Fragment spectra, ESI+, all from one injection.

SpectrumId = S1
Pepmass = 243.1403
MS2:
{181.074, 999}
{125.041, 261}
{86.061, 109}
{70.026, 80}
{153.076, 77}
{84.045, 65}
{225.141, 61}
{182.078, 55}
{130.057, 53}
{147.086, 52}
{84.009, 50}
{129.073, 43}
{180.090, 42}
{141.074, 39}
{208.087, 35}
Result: Unassigned. RT = 0.4 min

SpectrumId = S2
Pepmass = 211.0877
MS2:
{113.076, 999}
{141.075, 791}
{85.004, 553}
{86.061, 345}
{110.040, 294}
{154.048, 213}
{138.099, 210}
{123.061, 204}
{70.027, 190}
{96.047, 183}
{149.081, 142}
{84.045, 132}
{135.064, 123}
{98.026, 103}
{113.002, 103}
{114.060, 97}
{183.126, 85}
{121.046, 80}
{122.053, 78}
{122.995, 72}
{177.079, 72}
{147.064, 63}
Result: By mass alone: 149.081 C6H13O4+. RT = 0.7 min

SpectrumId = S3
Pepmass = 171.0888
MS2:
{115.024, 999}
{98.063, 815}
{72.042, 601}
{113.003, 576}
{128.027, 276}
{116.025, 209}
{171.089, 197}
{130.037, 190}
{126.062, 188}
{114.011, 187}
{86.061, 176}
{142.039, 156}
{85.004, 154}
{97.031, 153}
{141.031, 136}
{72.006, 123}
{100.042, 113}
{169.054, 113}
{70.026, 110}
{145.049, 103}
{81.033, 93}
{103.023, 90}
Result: By mass alone: 86.061 C4H8NO+. RT = 0.9 min

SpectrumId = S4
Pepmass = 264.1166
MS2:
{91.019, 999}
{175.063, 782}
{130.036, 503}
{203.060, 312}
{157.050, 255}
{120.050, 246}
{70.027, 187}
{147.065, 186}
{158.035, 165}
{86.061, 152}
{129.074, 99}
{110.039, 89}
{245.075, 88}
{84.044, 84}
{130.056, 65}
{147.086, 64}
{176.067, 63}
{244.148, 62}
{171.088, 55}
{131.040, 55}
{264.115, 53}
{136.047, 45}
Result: By mass alone: 171.088 C6H11N4O2+, 84.044 C4H6NO+. RT = 1.2 min

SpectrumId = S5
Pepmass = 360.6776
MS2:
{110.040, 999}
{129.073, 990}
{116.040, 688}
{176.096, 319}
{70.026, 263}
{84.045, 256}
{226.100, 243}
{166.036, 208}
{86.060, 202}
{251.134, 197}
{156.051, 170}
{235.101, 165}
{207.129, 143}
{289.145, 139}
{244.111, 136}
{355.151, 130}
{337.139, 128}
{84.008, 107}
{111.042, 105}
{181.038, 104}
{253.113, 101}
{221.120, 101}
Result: By mass alone: 86.060 C4H8NO+, 84.045 C4H6NO+, 84.008 C3H2NO2+. Possible markers: 84.045 (glutamate or glutamine fragment). RT = 1.2 min

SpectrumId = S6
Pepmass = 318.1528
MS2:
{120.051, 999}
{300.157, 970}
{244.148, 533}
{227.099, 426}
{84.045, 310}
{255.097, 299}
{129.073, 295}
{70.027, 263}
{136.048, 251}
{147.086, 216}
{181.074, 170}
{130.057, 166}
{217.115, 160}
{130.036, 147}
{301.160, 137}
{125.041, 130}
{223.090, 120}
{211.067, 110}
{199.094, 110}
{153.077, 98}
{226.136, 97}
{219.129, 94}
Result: By mass alone: 153.077 C6H9N4O+, 84.045 C4H6NO+. Possible markers: 84.045 (glutamate or glutamine fragment). RT = 1.3 min

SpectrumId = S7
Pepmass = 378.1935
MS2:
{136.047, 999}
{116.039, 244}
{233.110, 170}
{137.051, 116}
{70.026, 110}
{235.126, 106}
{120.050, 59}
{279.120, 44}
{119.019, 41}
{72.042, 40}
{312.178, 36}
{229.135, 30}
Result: Reads as magnesium adduct ion (MgC11H31N4O7Na+). Estimated probability 0.76. RT = 1.4 min

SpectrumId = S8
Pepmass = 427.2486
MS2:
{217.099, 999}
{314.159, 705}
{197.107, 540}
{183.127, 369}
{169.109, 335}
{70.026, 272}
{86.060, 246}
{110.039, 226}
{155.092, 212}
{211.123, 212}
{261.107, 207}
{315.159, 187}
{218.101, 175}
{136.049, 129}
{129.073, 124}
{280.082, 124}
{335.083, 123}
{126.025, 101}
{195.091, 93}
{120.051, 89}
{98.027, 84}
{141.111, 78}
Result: By mass alone: 86.060 C4H8NO+. RT = 1.6 min

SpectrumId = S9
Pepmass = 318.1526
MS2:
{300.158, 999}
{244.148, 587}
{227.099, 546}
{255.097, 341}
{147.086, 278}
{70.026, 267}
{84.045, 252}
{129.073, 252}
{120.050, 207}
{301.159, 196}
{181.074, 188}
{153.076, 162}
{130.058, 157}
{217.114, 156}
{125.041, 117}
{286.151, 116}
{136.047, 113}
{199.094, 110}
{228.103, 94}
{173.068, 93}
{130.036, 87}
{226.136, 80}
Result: By mass alone: 153.076 C5H13O5+, 84.045 C4H6NO+. Possible markers: 84.045 (glutamate or glutamine fragment). RT = 1.8 min

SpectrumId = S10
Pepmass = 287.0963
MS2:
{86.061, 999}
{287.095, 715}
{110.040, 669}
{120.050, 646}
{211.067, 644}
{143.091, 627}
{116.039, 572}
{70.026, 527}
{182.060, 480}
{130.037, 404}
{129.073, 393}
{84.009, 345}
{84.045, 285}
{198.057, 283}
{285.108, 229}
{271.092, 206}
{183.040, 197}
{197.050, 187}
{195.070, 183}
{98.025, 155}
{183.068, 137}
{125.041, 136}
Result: By mass alone: 84.045 C4H6NO+, 84.009 C3H2NO2+. Possible markers: 84.045 (glutamate or glutamine fragment). RT = 2.2 min

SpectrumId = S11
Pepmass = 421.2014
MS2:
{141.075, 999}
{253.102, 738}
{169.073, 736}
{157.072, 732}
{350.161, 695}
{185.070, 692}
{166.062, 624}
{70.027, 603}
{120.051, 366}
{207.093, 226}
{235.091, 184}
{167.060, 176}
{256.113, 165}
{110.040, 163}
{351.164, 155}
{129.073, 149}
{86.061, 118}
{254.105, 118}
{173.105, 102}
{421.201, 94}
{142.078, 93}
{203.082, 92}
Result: By mass alone: 86.061 C4H8NO+. RT = 2.5 min

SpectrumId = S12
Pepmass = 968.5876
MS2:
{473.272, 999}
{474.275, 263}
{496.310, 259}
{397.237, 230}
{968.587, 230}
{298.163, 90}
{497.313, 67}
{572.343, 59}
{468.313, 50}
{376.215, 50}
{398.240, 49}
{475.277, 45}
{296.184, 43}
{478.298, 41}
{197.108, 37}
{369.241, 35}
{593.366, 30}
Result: Ion C49H78N9O11+, likely [M+H]+ of C49H77N9O11; structure open. Likely class: Polypeptides. Estimated probability 0.89. RT = 3.6 min.
Candidates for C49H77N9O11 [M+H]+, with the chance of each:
- CC(C)CC(NC(=O)C(Cc1ccccc1)NC(=O)C1CCCN1C(=O)C1CCCN1C(=O)C(NC(=O)C(NC(=O)C(NC(=O)C1CCCN1C(=O)C(N)C(C)O)C(C)C)C(C)C)C(C)C)C(=O)O (0.38)
- not listed (0.62)
Peak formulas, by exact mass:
- 296.184 C12H22N7O2+
- 298.163 C11H20N7O3+
- 376.215 C10H30N7O8+
- 478.298 C19H40N7O7+
- 496.310 C19H42N7O8+
- 968.587 C49H78N9O11+ precursor

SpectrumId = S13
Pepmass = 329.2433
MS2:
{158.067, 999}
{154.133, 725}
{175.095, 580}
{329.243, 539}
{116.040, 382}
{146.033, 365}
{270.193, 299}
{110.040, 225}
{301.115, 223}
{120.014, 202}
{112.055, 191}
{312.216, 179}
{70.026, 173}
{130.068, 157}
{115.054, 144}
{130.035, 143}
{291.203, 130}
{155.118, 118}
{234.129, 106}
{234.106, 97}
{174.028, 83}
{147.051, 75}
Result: Precursor loses NH3 to 312.216. By mass alone: 155.118 C8H15N2O+, 115.054 C9H7+. RT = 3.7 min

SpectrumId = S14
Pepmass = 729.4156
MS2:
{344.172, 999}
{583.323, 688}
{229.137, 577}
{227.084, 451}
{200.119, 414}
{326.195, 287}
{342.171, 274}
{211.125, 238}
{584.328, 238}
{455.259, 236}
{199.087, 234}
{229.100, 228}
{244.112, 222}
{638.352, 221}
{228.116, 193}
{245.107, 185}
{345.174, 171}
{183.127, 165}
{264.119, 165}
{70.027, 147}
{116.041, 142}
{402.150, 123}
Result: Precursor loses C3H9NO2 to 638.352. RT = 3.7 min

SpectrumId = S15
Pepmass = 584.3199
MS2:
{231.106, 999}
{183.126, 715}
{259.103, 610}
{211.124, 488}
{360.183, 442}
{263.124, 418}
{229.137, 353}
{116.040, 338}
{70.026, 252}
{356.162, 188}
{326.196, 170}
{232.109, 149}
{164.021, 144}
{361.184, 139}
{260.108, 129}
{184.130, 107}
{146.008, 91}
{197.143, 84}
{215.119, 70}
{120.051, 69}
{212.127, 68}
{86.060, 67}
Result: By mass alone: 86.060 C4H8NO+. RT = 3.8 min

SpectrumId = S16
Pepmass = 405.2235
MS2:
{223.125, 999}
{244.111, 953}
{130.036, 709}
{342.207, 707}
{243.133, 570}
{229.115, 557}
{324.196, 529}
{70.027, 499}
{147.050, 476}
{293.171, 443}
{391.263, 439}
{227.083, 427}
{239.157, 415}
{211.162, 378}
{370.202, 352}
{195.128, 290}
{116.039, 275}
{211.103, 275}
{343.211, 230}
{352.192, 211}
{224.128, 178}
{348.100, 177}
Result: No confident match or formula. RT = 3.9 min

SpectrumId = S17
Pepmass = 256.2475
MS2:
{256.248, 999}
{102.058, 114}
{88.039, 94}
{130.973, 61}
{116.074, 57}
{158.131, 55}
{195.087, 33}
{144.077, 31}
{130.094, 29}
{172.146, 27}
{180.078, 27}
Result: No annotation. RT = 5.9 min

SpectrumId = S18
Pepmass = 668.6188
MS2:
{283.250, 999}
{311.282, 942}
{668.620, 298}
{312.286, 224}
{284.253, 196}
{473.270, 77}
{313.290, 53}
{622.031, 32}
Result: Candidate ion formulas, none certain: C41H82NO5+ 0.44. RT = 7.7 min

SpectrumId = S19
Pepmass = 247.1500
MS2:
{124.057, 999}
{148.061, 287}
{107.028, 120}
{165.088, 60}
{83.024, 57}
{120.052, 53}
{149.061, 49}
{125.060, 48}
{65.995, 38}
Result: No confident match or formula. RT = 7.9 min

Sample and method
Source given for the study: Skin microbe isolates
Mass spectrometer: impact HD
Setting: human skin isolate
Extract: SPE HLB, 100% MeOH elution
Medium: TSB
Material: culture extract of skin isolate
Study: Human Skin Microbiome Isolates
Tags: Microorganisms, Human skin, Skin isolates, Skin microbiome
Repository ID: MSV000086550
